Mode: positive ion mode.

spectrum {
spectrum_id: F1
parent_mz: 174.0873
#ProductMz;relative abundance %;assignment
69.9384;5.2;
70.0652;18.6;C4H8N+
84.0444;3.4;
84.0809;3.3;
98.9841;17.9;
112.0760;26.8;
114.0551;100.0;C5H8NO2+ (CH4N2O lost)
174.0876;10.3;C6H12N3O3+ (precursor)
}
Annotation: Best ion formula, uncertain: C6H12N3O3+.
Chance of each structure for C6H11N3O3 [M+H]+: 25% 2-oxoarginine, N=C(N)NCCCC(=O)C(=O)O; 8% 5-(hydrazinylmethylideneamino)-2-oxopentanoic acid, NN=CNCCCC(=O)C(=O)O; 67% something else

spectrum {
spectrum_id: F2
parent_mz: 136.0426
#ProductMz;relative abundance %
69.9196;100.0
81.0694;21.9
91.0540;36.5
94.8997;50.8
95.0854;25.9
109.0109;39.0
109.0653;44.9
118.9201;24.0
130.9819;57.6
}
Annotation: Best ion formula, uncertain: C4H10NO2S+.

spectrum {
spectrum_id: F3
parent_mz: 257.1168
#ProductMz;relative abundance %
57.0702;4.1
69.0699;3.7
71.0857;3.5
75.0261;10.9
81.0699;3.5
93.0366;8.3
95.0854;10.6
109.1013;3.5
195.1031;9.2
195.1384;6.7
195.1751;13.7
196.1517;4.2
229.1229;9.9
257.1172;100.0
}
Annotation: Losses from the precursor: CO to 229.1229. By mass alone: 109.1013 C8H13+, 95.0854 C7H11+, 81.0699 C6H9+, 71.0857 C5H11+, 69.0699 C5H9+, 57.0702 C4H9+.

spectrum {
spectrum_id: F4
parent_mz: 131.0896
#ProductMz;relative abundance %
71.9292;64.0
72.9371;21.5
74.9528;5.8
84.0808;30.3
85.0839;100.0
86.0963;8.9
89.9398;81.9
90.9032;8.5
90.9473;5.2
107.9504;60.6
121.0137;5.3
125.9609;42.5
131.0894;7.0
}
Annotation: Losses from the precursor: CH2O2 to 85.0839.

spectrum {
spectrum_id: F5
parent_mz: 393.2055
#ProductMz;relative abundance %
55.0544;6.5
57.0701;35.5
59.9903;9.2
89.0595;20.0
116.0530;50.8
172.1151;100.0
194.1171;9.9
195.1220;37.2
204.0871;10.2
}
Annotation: Formula candidates: C17H33N2O6S+ (score 0.55, explains 100%). The first would be C17H32N2O6S as [M+H]+. Under C17H33N2O6S+: fragment formulas: 204.0871 C8H14NO5+, 195.1220 C8H19O5+, 194.1171 C11H16NO2+, 172.1151 C9H18NS+, 116.0530 C5H10NS+, 89.0595 C4H9O2+, 59.9903 CH2NS+, 57.0701 C4H9+, 55.0544 C4H7+.

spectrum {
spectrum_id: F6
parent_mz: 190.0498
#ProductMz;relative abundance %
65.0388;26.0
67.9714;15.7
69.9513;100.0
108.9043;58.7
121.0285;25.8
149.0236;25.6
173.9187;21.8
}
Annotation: Best ion formula, uncertain: C10H8NO3+. This spectrum alone may not be enough to confirm it. Some main peaks are unassigned, so the spectrum may be mixed.

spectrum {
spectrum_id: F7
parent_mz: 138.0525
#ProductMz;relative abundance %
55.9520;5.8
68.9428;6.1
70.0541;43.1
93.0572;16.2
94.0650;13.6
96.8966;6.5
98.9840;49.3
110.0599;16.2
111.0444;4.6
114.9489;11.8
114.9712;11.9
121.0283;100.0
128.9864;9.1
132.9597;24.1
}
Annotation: No confident match or formula.

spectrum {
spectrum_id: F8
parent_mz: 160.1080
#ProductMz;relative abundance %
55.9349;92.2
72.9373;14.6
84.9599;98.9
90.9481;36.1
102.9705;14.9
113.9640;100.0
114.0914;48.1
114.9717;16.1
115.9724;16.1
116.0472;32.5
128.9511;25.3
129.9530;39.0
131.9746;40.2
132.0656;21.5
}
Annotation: Best ion formula, uncertain: C6H14N3O2+. This spectrum alone may not be enough to confirm it. Some main peaks are unassigned, so the spectrum may be mixed.

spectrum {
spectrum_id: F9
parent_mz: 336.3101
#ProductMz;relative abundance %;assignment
57.0701;29.0;C4H9+
71.0856;18.2;C5H11+
85.1013;15.8;C6H13+
89.0597;100.0;
125.0210;28.4;
133.0861;12.9;
151.0965;58.3;C6H15O4+
153.0525;33.0;
194.1179;23.5;
195.1038;8.2;
195.1221;5.1;
195.1743;6.0;
249.1828;17.9;
319.2839;12.5;C18H39O4+ (NH3 lost)
}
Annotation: [M+NH4]+ of C18H38O4; probably Triethylene Glycol Monododecyl Ether, CCCCCCCCCCCCOCCOCCOCCO or a near isomer.
Chance of each structure for C18H38O4 [M+NH4]+: 74% Triethylene Glycol Monododecyl Ether, CCCCCCCCCCCCOCCOCCOCCO; 3% 2-[2-[2-(10-methylundecoxy)ethoxy]ethoxy]ethanol, CC(C)CCCCCCCCCOCCOCCOCCO; 23% something else

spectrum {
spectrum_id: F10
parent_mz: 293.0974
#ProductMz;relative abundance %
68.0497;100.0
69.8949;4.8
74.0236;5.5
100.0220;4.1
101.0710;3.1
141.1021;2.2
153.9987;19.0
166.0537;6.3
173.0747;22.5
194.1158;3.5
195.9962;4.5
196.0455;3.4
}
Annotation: Formula candidates: C10H17N2O8+ (score 0.40, explains 56%). By mass alone: 74.0236 C2H4NO2+, 68.0497 C4H6N+.

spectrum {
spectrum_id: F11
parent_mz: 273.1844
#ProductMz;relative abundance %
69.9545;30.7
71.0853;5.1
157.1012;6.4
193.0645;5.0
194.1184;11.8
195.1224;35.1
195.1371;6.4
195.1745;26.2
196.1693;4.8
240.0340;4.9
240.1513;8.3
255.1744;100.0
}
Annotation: Losses from the precursor: H2O to 255.1744. By mass alone: 157.1012 C12H13+, 71.0853 C5H11+.

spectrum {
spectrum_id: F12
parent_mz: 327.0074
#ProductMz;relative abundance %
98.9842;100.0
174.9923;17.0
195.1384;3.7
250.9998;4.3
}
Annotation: Best ion formula, uncertain: C9H19Cl3O4P+. Likely class: Organic phosphoric acids and derivatives.
Chance of each structure for C9H18Cl3O4P [M+H]+: 30% Tris(1-chloro-2-propyl)phosphate, CC(CCl)OP(=O)(OC(C)CCl)OC(C)CCl; 4% Tris(2-chloropropyl) phosphate, CC(Cl)COP(=O)(OCC(C)Cl)OCC(C)Cl; 66% something else

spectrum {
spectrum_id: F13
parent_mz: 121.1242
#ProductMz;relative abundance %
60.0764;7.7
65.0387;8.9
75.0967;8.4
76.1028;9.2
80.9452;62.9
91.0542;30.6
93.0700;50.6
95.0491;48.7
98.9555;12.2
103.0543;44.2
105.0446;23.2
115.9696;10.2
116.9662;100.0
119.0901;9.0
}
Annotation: Unknown.

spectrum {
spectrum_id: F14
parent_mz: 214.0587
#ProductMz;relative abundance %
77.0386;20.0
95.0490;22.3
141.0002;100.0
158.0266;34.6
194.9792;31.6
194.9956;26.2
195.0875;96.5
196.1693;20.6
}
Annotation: By mass alone: 95.0490 C6H7O+, 77.0386 C6H5+.

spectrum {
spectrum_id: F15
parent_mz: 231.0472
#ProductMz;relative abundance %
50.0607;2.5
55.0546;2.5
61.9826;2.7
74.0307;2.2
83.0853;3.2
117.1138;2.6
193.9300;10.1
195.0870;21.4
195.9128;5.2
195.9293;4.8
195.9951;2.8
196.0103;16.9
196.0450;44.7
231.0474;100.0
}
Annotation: Losses from the precursor: H2O + NH3 to 196.0103.

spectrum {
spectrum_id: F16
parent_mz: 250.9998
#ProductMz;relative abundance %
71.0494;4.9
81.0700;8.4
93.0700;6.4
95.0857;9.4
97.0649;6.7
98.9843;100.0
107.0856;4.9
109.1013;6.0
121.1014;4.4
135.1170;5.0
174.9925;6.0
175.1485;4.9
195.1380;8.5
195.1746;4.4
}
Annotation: No confident match or formula.

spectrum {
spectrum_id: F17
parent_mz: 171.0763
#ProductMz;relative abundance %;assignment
55.9347;2.6;
72.0446;9.6;C3H6NO+ (C4H5NO2 lost)
80.9451;7.4;
89.0710;12.0;C3H9N2O+ (C4H2O2 lost)
90.9477;2.4;
96.0682;15.6;
97.0762;9.0;C5H9N2+ (C2H2O3 lost)
98.9557;4.5;
116.9662;59.7;
125.0711;100.0;C6H9N2O+ (CH2O2 lost)
142.9819;38.3;
171.0766;78.6;C7H11N2O3+ (precursor)
}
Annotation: Likely formula C7H10N2O3 ([M+H]+, ion C7H11N2O3+).

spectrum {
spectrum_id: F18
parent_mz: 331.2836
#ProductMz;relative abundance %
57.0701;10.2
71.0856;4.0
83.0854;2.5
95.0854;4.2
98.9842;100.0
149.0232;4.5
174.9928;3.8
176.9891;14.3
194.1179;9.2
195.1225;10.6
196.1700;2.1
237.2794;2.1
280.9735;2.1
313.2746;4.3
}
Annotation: Best ion formula, uncertain: C19H39O4+. Some main peaks are unassigned, so the spectrum may be mixed.

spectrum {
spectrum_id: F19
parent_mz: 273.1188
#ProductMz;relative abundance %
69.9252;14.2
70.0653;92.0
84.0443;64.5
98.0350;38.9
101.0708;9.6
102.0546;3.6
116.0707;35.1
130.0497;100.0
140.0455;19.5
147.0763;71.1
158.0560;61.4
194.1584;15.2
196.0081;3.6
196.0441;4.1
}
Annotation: By mass alone: 147.0763 C5H11N2O3+, 140.0455 C5H6N3O2+, 130.0497 C5H8NO3+, 116.0707 C5H10NO2+, 101.0708 C4H9N2O+, 98.0350 C3H4N3O+, 84.0443 C4H6NO+, 70.0653 C4H8N+. Commonly read as 84.0443 (glutamate or glutamine fragment), 70.0653 (proline immonium), though other structures fit.

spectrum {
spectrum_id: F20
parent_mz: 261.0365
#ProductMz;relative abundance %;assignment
61.0398;9.7;
69.9415;7.4;
80.9477;21.0;
84.0444;6.6;
85.0287;40.9;C4H5O2+
97.0284;6.2;C5H5O2+
98.9843;100.0;H4O4P+
145.0499;7.6;
194.1016;7.0;
194.1175;17.8;
195.1752;8.3;
195.9968;26.4;
196.1697;6.6;
214.9861;10.7;
}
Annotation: Likely formula C6H13O9P ([M+H]+, ion C6H14O9P+).
Chance of each structure for C6H13O9P [M+H]+: 23% fructose 1-phosphate, O=C(COP(=O)(O)O)C(O)C(O)C(O)CO; 77% something else

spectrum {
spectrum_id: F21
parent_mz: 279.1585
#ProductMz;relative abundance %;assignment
57.0702;11.7;C4H9+
81.0698;2.3;
95.0491;17.4;C6H7O+
149.0234;100.0;C8H5O3+
194.1173;3.3;
195.1229;16.6;
}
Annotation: [M+H]+ of C16H22O4; probably Dibutyl phthalate, CCCCOC(=O)c1ccccc1C(=O)OCCCC or a near isomer. Likely class: Benzene and substituted derivatives.
Chance of each structure for C16H22O4 [M+H]+: 75% Dibutyl phthalate, CCCCOC(=O)c1ccccc1C(=O)OCCCC; 5% Dibutyl terephthalate, CCCCOC(=O)c1ccc(C(=O)OCCCC)cc1; 4% Diisobutyl phthalate, CC(C)COC(=O)c1ccccc1C(=O)OCC(C)C; 16% something else

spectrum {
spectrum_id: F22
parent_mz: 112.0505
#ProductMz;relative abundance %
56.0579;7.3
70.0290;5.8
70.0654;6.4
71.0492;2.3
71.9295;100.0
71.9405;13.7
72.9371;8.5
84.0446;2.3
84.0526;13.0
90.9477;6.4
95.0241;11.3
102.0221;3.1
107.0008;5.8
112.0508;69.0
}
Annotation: Likely formula C4H5N3O ([M+H]+, ion C4H6N3O+). Some main peaks are unassigned, so the spectrum may be mixed.

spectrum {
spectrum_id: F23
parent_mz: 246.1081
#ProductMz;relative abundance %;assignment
114.0664;100.0;C4H8N3O+
193.9305;8.1;
193.9901;2.5;
194.1161;6.2;
195.9111;4.0;
195.9966;9.1;
196.0451;6.9;
196.1701;2.8;
213.9228;2.2;
}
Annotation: Best ion formula, uncertain: C9H16N3O5+.

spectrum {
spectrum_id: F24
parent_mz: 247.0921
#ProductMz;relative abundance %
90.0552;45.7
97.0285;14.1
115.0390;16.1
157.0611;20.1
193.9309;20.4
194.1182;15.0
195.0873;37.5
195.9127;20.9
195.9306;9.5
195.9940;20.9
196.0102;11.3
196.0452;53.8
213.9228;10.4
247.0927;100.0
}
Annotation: Best ion formula, uncertain: C9H15N2O6+.

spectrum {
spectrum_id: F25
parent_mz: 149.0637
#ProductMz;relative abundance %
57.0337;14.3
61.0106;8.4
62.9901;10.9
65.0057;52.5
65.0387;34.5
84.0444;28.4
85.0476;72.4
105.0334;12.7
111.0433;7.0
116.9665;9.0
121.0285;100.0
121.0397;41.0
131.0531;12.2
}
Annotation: Losses from the precursor: H2O to 131.0531, CH2O2 + H2O to 85.0476. By mass alone: 57.0337 C3H5O+.

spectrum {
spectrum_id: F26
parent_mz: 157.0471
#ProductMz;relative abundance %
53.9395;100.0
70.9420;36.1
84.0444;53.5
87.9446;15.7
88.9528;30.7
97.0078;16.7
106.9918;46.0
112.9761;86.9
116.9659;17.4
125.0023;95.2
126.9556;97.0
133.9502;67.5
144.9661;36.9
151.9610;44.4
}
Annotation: By mass alone: 84.0444 C4H6NO+. Commonly read as 84.0444 (glutamate or glutamine fragment), though other structures fit.

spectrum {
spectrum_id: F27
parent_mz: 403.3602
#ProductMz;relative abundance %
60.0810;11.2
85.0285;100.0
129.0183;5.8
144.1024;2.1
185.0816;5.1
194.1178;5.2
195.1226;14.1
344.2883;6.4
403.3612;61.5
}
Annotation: By mass alone: 129.0183 C5H5O4+, 85.0285 C4H5O2+, 60.0810 C3H10N+. Commonly read as 85.0285 (the acylcarnitine marker), though other structures fit.

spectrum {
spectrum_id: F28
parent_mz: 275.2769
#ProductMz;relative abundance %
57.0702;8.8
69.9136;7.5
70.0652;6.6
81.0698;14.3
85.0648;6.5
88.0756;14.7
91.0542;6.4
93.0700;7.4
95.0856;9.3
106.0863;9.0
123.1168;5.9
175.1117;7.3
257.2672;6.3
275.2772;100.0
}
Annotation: Losses from the precursor: H2O to 257.2672. By mass alone: 70.0652 C4H8N+, 57.0702 C4H9+. Commonly read as 70.0652 (proline immonium), though other structures fit.

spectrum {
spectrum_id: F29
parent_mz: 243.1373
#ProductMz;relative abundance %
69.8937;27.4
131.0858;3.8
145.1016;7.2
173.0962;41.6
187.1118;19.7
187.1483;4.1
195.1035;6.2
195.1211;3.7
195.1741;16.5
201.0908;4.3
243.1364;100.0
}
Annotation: Losses from the precursor: C3H6 to 201.0908. By mass alone: 145.1016 C11H13+, 131.0858 C10H11+.
